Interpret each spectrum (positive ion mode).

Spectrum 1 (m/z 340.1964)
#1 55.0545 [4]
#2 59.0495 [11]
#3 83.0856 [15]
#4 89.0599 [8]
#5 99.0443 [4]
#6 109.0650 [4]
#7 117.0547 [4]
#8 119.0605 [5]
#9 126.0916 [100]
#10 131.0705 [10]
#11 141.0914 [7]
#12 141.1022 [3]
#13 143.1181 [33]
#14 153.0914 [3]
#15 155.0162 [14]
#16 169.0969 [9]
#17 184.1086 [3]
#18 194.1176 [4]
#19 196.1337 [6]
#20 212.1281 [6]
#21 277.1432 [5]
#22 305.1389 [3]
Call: Ion formula probably C14H30NO8+. This ion alone may not settle the call. (p = 0.55). Retention 866 s.
Fragment ions: 59.0495 = C3H7O+; 83.0856 = C6H11+; 89.0599 = C4H9O2+; 109.0650 = C7H9O+; 117.0547 = C5H9O3+; 131.0705 = C6H11O3+; 141.0914 = C8H13O2+ loss of C6H17NO6; 196.1337 = C11H18NO2+ loss of C3H12O6; 212.1281 = C11H18NO3+ loss of C3H12O5

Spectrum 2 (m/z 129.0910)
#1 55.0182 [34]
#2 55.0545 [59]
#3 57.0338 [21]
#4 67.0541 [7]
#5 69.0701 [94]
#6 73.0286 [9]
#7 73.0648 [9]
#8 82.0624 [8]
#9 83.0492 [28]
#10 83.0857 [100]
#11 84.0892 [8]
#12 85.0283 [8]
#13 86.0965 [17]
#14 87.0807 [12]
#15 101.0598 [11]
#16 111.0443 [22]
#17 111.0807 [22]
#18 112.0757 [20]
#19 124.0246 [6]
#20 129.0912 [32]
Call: Losses from the precursor: H2O to 111.0807, CH2O2 to 83.0857, C2H6O to 83.0492, C2H4O2 to 69.0701. Small ions: 111.0807 C7H11O+, 101.0598 C5H9O2+, 87.0807 C5H11O+, 85.0283 C4H5O2+, 83.0857 C6H11+, 83.0492 C5H7O+, 73.0648 C4H9O+, 73.0286 C3H5O2+, 69.0701 C5H9+, 67.0541 C5H7+, 57.0338 C3H5O+, 55.0545 C4H7+, 55.0182 C3H3O+. Retention 865 s.

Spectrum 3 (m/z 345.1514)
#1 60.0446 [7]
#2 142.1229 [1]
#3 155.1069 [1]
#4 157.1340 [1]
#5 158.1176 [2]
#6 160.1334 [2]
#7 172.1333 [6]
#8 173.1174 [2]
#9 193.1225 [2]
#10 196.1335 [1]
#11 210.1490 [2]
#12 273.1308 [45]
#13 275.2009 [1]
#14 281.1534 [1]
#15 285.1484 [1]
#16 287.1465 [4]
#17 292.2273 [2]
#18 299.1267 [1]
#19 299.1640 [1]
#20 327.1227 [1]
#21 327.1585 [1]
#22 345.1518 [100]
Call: Small ions: 60.0446 C2H6NO+. Retention 870 s.

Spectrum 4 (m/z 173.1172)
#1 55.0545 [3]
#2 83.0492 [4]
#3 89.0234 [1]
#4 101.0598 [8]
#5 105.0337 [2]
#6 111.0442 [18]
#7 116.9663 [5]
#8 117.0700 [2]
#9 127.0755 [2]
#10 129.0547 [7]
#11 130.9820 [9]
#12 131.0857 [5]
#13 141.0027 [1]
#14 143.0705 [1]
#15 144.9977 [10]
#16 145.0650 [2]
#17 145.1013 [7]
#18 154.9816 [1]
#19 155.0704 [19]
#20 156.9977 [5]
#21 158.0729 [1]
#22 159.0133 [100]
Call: Ion formula probably C9H17O3+. This ion alone may not settle the call. Retention 865 s.

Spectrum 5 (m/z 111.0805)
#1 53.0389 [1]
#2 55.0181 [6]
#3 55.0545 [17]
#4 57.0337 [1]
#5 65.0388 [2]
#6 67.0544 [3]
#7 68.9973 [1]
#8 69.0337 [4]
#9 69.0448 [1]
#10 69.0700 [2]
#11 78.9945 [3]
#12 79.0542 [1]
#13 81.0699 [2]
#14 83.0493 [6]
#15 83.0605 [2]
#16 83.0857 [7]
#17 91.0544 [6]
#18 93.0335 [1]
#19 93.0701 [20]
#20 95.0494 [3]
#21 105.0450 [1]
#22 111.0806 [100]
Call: The ion is C7H11O+. A better scan would help confirm this. (p = 0.98). Retention 873 s.
Fragment ions: 53.0389 = C4H5+ loss of C3H6O; 55.0181 = C3H3O+ loss of C4H8; 55.0545 = C4H7+ loss of C3H4O; 65.0388 = C5H5+ loss of C2H6O; 67.0544 = C5H7+ loss of C2H4O; 69.0337 = C4H5O+ loss of C3H6; 69.0700 = C5H9+ loss of C2H2O; 79.0542 = C6H7+ loss of CH4O; 81.0699 = C6H9+ loss of CH2O; 83.0493 = C5H7O+ loss of C2H4; 83.0857 = C6H11+ loss of CO; 93.0701 = C7H9+ loss of H2O; 95.0494 = C6H7O+ loss of CH4; 111.0806 = C7H11O+ (precursor)

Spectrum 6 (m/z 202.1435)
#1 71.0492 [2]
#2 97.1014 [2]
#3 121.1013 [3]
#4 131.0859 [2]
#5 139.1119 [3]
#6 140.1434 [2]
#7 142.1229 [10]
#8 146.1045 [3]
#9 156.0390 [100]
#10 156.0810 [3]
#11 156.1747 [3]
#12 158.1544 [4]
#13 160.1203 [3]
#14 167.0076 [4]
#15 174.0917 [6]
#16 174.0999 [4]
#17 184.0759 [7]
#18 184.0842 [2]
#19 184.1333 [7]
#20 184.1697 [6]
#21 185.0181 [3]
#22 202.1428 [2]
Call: Ion formula probably C10H20NO3+. Some main peaks are unassigned, so the spectrum may be mixed. Retention 860 s.

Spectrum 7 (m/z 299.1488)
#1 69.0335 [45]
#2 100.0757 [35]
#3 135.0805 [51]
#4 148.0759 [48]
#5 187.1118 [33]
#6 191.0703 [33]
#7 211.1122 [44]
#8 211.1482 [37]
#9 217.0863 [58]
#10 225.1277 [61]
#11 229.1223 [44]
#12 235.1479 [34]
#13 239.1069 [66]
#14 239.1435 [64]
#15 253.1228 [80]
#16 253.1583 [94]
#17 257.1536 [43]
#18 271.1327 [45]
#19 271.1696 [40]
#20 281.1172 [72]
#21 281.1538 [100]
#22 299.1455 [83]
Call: Ion formula probably C16H19N4O2+. A better scan would help confirm this. (p = 0.73). Retention 863 s.
Fragment ions: 69.0335 = C4H5O+; 100.0757 = C5H10NO+ loss of C11H9N3O; 135.0805 = C9H11O+ loss of C7H8N4O; 148.0759 = C9H10NO+ loss of C7H9N3O; 187.1118 = C13H15O+ loss of C3H4N4O; 257.1536 = C15H19N3O+•; 271.1327 = C15H17N3O2+•; 281.1172 = C16H15N3O2+•

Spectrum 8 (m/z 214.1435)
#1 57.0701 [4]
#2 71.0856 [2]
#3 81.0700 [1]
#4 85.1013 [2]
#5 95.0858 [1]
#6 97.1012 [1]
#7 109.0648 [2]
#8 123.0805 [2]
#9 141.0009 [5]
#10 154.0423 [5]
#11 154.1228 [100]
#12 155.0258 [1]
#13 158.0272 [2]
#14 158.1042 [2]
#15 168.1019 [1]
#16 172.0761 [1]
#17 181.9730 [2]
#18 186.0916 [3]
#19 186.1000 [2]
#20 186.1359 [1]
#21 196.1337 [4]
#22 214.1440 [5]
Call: Likely formula C11H19NO3 ([M+H]+, ion C11H20NO3+). (p = 0.84). Retention 864 s.
Fragment ions: 154.1228 = C9H16NO+ loss of C2H4O2; 214.1440 = C11H20NO3+ (precursor)

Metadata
Mass spectrometer: Q Exactive HF
Method: LC-HRMS Q Exactive HF, positive mode
Extract: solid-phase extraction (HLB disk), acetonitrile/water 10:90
Setting: river, Luxembourg monitoring
Material: river surface water
Project: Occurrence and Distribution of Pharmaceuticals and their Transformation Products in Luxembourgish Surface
